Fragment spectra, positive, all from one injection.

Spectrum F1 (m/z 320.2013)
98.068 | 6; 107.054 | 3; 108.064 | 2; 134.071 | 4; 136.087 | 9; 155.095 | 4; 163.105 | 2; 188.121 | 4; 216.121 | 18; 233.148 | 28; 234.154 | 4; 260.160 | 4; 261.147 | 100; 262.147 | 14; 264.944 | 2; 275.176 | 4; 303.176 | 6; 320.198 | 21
Formula candidates: C15H31NO4P+ (51% of fragment height). tR 6.1 min.

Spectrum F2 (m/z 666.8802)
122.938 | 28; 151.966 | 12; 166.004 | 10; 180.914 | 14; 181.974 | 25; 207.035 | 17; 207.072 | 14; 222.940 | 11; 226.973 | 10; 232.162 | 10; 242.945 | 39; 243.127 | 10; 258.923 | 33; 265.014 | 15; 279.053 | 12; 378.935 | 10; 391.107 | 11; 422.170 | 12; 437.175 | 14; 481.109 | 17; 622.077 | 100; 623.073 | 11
Likely inorganic or metal-containing ion. A better scan would help confirm this. tR 1.3 min.

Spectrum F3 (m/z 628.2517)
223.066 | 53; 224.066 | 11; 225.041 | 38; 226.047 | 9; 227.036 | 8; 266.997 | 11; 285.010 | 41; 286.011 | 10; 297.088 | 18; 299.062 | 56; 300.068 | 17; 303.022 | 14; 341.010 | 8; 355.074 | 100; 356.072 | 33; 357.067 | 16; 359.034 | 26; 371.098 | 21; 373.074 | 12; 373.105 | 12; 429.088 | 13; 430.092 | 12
Likely siloxane background ion. tR 12.4 min.

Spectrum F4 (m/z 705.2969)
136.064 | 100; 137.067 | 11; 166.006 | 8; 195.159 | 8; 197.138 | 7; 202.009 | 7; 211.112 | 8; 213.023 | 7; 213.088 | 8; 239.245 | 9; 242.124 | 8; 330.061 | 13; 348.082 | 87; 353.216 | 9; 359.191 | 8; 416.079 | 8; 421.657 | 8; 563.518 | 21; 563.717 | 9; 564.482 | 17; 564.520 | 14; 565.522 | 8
No annotation. tR 10.2 min.

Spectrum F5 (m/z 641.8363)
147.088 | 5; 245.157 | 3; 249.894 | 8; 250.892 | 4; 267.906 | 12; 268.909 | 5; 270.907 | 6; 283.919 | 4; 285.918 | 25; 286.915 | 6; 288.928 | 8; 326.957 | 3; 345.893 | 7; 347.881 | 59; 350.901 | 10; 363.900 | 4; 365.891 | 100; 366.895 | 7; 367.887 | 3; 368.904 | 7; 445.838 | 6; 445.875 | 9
Likely inorganic or metal-containing ion. tR 4.7 min.

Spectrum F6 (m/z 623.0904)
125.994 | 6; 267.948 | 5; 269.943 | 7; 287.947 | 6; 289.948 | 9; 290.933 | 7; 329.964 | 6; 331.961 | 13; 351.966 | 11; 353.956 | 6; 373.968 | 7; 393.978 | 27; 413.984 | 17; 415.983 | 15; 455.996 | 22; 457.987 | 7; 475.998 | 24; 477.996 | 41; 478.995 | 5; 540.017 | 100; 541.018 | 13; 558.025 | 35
Formula candidates: C18H29N2O18P2+ (100% of fragment height). tR 18.3 min.

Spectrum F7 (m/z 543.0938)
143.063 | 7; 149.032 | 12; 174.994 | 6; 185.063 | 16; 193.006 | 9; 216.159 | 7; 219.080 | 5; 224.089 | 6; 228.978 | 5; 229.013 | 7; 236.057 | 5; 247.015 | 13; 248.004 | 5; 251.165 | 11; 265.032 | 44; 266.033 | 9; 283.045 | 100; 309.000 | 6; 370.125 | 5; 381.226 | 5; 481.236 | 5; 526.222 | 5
Formula candidates: C21H23N2O13S+ (93% of fragment height). tR 5.7 min.

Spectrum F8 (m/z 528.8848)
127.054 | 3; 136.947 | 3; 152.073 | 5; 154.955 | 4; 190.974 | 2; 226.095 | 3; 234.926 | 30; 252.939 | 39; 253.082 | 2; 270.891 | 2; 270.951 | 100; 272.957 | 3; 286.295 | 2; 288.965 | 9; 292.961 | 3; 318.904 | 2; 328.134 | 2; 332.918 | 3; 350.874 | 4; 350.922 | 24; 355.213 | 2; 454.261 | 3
Likely inorganic or metal-containing ion. tR 5.1 min.

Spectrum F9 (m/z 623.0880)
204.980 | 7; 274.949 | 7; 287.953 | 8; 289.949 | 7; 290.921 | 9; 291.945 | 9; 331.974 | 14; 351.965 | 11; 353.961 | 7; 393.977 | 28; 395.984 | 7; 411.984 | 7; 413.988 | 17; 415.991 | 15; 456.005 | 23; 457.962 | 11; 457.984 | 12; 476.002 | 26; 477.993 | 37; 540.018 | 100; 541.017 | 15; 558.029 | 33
Formula candidates: C18H29N2O18P2+ (100% of fragment height). tR 11.0 min.

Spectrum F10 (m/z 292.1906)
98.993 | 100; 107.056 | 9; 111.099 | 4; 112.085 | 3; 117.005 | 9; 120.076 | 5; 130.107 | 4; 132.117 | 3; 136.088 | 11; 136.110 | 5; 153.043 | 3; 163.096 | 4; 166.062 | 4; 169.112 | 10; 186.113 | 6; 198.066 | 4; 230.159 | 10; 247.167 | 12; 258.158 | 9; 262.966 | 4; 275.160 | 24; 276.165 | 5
Neutral losses: CH3NO to 247.167. Formula candidates: C17H26NO3+ (44% of fragment height). Assuming C17H26NO3+: assigned ions: 247.167 C16H23O2+, 186.113 C9H16NO3+, 136.110 C9H14N+. tR 4.6 min.

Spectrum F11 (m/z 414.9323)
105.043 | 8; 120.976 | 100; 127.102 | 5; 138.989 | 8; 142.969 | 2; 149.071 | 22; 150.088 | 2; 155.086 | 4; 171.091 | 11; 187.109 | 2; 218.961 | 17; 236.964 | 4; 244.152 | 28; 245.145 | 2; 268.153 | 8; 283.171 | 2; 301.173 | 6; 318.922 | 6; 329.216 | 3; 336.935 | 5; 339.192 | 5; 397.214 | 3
Likely inorganic or metal-containing ion. A better scan would help confirm this. tR 4.9 min.

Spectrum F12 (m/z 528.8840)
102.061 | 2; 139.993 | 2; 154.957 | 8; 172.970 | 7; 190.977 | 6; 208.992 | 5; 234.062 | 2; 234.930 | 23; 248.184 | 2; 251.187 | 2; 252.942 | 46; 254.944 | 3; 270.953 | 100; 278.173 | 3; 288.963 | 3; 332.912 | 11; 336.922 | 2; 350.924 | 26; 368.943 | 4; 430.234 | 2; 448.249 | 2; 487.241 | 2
Likely inorganic or metal-containing ion. tR 5.2 min.

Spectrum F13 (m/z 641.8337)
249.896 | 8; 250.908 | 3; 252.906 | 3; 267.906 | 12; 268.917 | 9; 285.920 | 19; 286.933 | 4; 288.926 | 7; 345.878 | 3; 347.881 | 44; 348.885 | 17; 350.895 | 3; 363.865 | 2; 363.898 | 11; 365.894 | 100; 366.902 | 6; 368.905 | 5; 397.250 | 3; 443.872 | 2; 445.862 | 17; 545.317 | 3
Likely inorganic or metal-containing ion. tR 4.6 min.

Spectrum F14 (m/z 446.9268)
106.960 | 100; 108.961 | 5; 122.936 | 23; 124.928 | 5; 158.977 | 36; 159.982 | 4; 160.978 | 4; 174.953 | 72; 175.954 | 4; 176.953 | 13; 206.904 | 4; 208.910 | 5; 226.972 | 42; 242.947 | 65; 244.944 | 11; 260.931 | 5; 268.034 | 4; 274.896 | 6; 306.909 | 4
Likely inorganic or metal-containing ion. tR 1.2 min.

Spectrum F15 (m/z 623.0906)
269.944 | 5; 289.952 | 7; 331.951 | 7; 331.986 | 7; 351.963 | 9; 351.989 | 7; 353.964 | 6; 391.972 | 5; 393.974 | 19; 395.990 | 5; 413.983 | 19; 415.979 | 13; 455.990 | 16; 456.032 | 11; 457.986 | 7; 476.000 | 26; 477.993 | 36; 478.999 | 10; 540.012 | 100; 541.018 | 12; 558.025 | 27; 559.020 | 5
Formula candidates: C18H29N2O18P2+ (100% of fragment height). tR 10.0 min.

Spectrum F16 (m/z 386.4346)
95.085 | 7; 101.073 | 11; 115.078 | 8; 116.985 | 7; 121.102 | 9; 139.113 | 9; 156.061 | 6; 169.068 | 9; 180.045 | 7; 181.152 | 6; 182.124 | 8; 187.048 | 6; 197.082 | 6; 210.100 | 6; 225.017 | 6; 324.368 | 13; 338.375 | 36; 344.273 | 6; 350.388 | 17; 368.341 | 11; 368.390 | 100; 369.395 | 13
Fragments with one fitting formula: 139.113 C9H15O+, 101.073 C4H9N2O+. tR 19.0 min.

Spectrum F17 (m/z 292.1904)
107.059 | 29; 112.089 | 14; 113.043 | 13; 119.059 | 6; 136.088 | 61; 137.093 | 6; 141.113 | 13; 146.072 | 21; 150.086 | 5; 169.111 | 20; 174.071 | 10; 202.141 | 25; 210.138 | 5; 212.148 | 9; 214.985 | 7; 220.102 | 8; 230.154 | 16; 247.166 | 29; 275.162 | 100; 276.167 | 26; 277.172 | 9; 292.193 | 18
Neutral losses: NH3 to 275.162. Formula candidates: C17H26NO3+ (57% of fragment height). Assuming C17H26NO3+: assigned ions: 275.162 C17H23O3+, 230.154 C15H20NO+. tR 4.3 min.

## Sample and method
Study organism: Colostethus panamansis
Instrument: maXis
Extract: ethyl acetate
Medium: R2A broth
Setting: ventral skin
Title: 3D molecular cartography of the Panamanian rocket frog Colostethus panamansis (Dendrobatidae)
